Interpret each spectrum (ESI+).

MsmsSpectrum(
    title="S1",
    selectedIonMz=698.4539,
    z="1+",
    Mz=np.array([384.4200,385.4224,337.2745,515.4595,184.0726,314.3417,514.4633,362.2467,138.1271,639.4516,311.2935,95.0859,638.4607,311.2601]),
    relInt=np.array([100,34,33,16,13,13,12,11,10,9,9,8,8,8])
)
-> Low-mass fragments fit 138.1271 C9H16N+, 95.0859 C7H11+. RT 2913 s.

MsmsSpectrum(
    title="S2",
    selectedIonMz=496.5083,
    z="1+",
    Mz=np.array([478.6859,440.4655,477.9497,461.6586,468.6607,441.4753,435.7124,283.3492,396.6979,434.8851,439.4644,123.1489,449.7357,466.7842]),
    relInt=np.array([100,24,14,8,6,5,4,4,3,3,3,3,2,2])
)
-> Reads as inorganic or metal-containing ion. RT 2920 s.

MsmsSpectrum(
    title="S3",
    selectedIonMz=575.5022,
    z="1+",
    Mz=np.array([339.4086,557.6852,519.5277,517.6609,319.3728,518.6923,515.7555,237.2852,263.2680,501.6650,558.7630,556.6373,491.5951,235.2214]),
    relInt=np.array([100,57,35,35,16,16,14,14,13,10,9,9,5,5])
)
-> The ion is C37H67O4+. This scan alone may not settle the call. Some main peaks are unassigned, so the spectrum may be mixed. RT 2923 s.

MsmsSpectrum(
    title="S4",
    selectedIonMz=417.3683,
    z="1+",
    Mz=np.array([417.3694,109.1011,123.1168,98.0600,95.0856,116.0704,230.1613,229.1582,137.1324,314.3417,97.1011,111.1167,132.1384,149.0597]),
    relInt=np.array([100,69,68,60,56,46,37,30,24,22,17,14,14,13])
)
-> Tentative formulas, best first: C23H49N2O4+, score 0.56. Assuming C23H49N2O4+: peaks explained: 314.3417 C20H44NO+, 229.1582 C16H21O+, 149.0597 C9H9O2+, 137.1324 C10H17+, 132.1384 C7H18NO+, 123.1168 C9H15+, 116.0704 C5H10NO2+, 111.1167 C8H15+, 109.1011 C8H13+, 98.0600 C5H8NO+, 97.1011 C7H13+, 95.0856 C7H11+. RT 2924 s.

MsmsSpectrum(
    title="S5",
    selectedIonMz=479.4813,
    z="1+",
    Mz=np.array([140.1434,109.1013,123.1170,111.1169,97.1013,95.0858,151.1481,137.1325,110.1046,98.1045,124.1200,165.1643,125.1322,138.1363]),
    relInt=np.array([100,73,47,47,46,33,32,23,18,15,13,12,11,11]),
    annotation=["","C8H13+","C9H15+","C8H15+","C7H13+","C7H11+","C11H19+","C10H17+","","","","C12H21+","C9H17+",""]
)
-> Tentative composition C32H63O2+. This ion alone may not settle the call. RT 2928 s.

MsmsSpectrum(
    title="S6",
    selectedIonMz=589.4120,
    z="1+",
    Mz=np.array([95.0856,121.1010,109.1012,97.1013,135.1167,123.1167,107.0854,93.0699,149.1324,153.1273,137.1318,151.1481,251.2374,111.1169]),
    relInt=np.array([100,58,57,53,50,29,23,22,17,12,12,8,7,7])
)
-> Tentative formulas, best first: C32H61O7S+, score 0.19; C35H57O7+, score 0.16. Low-mass fragments fit 151.1481 C11H19+, 149.1324 C11H17+, 137.1318 C10H17+, 135.1167 C10H15+, 123.1167 C9H15+, 121.1010 C9H13+, 111.1169 C8H15+, 109.1012 C8H13+, 107.0854 C8H11+, 97.1013 C7H13+, 95.0856 C7H11+, 93.0699 C7H9+. RT 2931 s.

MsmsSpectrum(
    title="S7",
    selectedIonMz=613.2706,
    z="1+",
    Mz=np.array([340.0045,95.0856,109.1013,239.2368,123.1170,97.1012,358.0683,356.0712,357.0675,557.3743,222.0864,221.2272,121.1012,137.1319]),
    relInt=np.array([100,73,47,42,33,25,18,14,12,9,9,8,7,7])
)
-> Low-mass fragments fit 137.1319 C10H17+, 123.1170 C9H15+, 121.1012 C9H13+, 109.1013 C8H13+, 97.1012 C7H13+, 95.0856 C7H11+. RT 2938 s.

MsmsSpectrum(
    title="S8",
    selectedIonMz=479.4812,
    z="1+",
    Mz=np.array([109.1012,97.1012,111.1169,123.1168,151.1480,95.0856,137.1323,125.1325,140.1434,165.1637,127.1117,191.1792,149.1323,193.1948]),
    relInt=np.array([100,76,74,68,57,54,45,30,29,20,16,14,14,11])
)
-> Low-mass fragments fit 165.1637 C12H21+, 151.1480 C11H19+, 149.1323 C11H17+, 140.1434 C9H18N+, 137.1323 C10H17+, 125.1325 C9H17+, 123.1168 C9H15+, 111.1169 C8H15+, 109.1012 C8H13+, 97.1012 C7H13+, 95.0856 C7H11+. RT 2939 s.

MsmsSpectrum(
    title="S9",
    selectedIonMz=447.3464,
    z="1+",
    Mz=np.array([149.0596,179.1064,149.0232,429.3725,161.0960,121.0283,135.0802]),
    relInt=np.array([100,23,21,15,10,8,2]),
    annotation=["C9H9O2+","C11H15O2+","C8H5O3+","","C11H13O+","C7H5O2+",""]
)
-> Tentative composition C28H47O4+. RT 2954 s.

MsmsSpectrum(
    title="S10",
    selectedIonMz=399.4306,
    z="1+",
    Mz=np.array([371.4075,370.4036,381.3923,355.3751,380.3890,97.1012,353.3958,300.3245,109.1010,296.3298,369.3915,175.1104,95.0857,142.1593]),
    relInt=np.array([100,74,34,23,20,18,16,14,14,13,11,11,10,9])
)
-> Low-mass fragments fit 142.1593 C9H20N+, 109.1010 C8H13+, 97.1012 C7H13+, 95.0857 C7H11+. RT 2956 s.

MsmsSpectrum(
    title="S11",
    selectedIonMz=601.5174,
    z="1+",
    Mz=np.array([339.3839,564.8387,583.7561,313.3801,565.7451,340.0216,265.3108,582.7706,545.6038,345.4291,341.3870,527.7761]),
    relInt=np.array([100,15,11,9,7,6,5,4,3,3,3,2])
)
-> Tentative composition C39H69O4+. This scan alone may not settle the call. RT 2958 s.

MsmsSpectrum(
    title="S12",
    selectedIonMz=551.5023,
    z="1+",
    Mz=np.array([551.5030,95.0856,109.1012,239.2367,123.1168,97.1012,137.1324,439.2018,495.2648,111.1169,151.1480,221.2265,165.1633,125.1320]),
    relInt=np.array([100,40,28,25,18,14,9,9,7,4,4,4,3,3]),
    annotation=["precursor","C7H11+","C8H13+","C16H31O+","C9H15+","C7H13+","C10H17+","","","C8H15+","C11H19+","C16H29+","C12H21+","C9H17+"]
)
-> The ion is C35H67O4+. Likely class: Glycerolipids. RT 2961 s.

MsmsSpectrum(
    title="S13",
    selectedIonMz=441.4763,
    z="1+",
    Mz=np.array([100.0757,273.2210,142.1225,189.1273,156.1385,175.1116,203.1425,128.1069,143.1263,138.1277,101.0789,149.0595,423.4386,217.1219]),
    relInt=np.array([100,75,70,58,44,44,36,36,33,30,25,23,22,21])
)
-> Low-mass fragments fit 156.1385 C9H18NO+, 138.1277 C9H16N+. RT 2967 s.

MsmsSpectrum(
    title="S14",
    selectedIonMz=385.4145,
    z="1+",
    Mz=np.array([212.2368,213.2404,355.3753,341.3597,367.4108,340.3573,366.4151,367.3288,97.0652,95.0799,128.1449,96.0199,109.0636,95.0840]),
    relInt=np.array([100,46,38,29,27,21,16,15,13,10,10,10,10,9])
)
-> Precursor loses C2H7N to 340.3573. Low-mass fragments fit 97.0652 C6H9O+. RT 2970 s.

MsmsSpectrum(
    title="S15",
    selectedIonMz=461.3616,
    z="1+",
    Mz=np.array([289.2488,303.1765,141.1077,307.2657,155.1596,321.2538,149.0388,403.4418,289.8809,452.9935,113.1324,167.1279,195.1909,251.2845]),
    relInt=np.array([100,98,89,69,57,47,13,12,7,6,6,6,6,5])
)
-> The ion is C29H49O4+. This scan alone may not settle the call. Some main peaks are unassigned, so the spectrum may be mixed. RT 2972 s.

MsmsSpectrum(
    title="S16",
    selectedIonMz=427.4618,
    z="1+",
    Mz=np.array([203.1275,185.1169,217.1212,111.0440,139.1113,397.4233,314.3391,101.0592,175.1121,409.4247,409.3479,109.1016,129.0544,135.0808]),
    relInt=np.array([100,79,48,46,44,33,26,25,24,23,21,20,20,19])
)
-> Low-mass fragments fit 135.0808 C9H11O+, 109.1016 C8H13+. RT 2974 s.

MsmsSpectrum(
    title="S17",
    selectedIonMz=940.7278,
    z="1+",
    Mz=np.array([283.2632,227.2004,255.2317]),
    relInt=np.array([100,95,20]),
    annotation=["C18H35O2+","C14H27O2+","C16H31O2+"]
)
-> [M+NH4]+ of C50H98O14; a weak lead is CCCCCCCCCCCCCCCC(=O)OCCOCCOCCOCCOCCOCCOCCOCCOCCOCCOCCOC(=O)CCCCCCCCCCC or something close to it. Likely class: Glycerolipids. RT 2978 s.
Structure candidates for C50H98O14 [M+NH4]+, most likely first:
0.63 CCCCCCCCCCCCCCCC(=O)OCCOCCOCCOCCOCCOCCOCCOCCOCCOCCOCCOC(=O)CCCCCCCCCCC
0.37 not listed

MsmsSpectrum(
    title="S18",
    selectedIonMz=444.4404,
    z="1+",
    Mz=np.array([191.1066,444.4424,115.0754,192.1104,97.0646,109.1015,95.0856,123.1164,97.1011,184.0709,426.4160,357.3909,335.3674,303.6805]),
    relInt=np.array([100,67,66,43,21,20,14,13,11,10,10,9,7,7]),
    annotation=["","precursor","C6H11O2+","","C6H9O+","C8H13+","C7H11+","C9H15+","C7H13+","","","","C24H47+ loss of C3H11NO3",""]
)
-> Tentative composition C27H58NO3+. This scan alone may not settle the call. RT 2983 s.

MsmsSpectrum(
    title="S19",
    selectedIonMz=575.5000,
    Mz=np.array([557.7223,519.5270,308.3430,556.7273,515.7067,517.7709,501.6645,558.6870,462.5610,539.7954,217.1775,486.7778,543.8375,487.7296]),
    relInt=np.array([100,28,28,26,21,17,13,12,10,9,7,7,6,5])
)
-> Reads as inorganic or metal-containing ion. RT 2988 s.

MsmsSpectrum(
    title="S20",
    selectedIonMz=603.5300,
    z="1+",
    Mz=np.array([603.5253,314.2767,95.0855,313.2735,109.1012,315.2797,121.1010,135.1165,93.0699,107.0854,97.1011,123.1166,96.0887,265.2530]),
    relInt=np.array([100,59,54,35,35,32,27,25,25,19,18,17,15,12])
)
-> Low-mass fragments fit 135.1165 C10H15+, 123.1166 C9H15+, 121.1010 C9H13+, 109.1012 C8H13+, 107.0854 C8H11+, 97.1011 C7H13+, 95.0855 C7H11+, 93.0699 C7H9+. RT 3001 s.

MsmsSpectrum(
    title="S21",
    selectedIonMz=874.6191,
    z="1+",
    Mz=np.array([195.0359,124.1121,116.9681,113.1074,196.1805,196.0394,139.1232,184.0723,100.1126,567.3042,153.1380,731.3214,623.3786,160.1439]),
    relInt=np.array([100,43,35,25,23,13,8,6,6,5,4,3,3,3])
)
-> Low-mass fragments fit 139.1232 C8H15N2+, 124.1121 C8H14N+, 113.1074 C6H13N2+, 100.1126 C6H14N+. RT 3004 s.

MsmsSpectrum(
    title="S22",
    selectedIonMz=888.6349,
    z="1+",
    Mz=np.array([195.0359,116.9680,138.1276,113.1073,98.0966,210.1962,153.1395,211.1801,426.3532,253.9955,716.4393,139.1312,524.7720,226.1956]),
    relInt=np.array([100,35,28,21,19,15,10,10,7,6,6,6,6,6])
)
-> Low-mass fragments fit 153.1395 C9H17N2+, 138.1276 C9H16N+, 113.1073 C6H13N2+, 98.0966 C6H12N+. RT 3006 s.

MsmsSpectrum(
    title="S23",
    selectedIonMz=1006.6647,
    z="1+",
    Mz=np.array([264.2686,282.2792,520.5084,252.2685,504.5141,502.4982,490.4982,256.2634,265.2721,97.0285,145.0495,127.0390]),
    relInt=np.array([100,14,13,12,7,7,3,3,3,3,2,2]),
    annotation=["C18H34N+","C18H36NO+","","C17H34N+","C34H66NO+","C34H64NO+","","","","","",""]
)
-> [M+H-H2O]+ of C52H97NO18; a weak lead is iGb3Cer d18:1/16:0, CCCCCCCCCCCCCC=CC(O)C(COC1OC(CO)C(OC2OC(CO)C(O)C(OC3OC(CO)C(O)C(O)C3O)C2O)C(O)C1O)NC(=O)CCCCCCCCCCCCCCC or something close to it. Likely class: Sphingolipids. RT 3017 s.
Structure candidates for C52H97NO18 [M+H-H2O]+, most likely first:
0.24 CCCCCCCCCCCCCC=CC(O)C(COC1OC(CO)C(OC2OC(CO)C(OC3OC(CO)C(O)C(O)C3O)C(O)C2O)C(O)C1O)NC(=O)CCCCCCCCCCCCCCC
0.06 iGb3Cer d18:1/16:0, CCCCCCCCCCCCCC=CC(O)C(COC1OC(CO)C(OC2OC(CO)C(O)C(OC3OC(CO)C(O)C(O)C3O)C2O)C(O)C1O)NC(=O)CCCCCCCCCCCCCCC
0.04 CCCCCCCCCCCCCC=CC(O)C(COC1OC(COC2OC(COC3OC(CO)C(O)C(O)C3O)C(O)C(O)C2O)C(O)C(O)C1O)NC(=O)CCCCCCCCCCCCCCC
0.66 not listed

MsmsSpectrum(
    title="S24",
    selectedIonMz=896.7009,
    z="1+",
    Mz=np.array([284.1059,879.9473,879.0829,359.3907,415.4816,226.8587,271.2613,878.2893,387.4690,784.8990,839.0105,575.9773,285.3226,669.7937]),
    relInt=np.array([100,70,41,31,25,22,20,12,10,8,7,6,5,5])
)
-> Tentative composition C48H98NO13+. This scan alone may not settle the call. Some main peaks are unassigned, so the spectrum may be mixed. RT 3025 s.

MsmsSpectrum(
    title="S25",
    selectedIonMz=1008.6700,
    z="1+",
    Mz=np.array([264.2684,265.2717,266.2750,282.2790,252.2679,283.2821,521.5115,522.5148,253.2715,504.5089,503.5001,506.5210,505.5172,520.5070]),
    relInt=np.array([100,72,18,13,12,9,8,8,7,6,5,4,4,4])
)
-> Ion C52H96NO17+, likely [M+H-H2O]+ of C52H97NO18; structure open. The selected precursor is its M+2 isotope peak. RT 3026 s.

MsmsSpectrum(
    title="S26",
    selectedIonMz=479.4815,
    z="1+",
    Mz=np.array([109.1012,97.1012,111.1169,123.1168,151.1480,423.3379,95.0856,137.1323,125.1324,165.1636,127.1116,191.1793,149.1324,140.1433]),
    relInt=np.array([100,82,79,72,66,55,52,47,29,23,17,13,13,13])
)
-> Low-mass fragments fit 165.1636 C12H21+, 151.1480 C11H19+, 149.1324 C11H17+, 140.1433 C9H18N+, 137.1323 C10H17+, 125.1324 C9H17+, 123.1168 C9H15+, 111.1169 C8H15+, 109.1012 C8H13+, 97.1012 C7H13+, 95.0856 C7H11+. RT 3033 s.

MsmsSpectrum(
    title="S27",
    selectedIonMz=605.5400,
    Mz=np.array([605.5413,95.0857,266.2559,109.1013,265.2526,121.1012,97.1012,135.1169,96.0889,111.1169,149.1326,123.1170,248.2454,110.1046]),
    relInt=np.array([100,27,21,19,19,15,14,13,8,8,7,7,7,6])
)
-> Low-mass fragments fit 149.1326 C11H17+, 135.1169 C10H15+, 123.1170 C9H15+, 121.1012 C9H13+, 111.1169 C8H15+, 109.1013 C8H13+, 97.1012 C7H13+, 95.0857 C7H11+. RT 3040 s.

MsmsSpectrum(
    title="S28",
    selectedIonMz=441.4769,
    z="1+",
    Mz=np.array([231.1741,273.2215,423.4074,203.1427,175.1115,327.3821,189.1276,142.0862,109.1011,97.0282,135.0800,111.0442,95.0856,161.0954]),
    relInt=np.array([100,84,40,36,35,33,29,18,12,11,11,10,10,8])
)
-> Low-mass fragments fit 109.1011 C8H13+, 95.0856 C7H11+. RT 3041 s.

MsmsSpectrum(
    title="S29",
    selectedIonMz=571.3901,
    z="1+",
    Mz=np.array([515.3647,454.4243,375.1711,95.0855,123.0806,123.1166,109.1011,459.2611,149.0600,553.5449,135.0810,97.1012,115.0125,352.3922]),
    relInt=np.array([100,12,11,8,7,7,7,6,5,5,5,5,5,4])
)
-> Low-mass fragments fit 123.1166 C9H15+, 123.0806 C8H11O+, 109.1011 C8H13+, 95.0855 C7H11+. RT 3056 s.

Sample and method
Species: Homo sapiens
Mass spectrometer: LTQ Orbitrap Velos
Method: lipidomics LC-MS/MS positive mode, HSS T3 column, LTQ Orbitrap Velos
Material: primary human airway epithelial cells
Treatment: icMERS-CoV infection
Time: 24 h
Data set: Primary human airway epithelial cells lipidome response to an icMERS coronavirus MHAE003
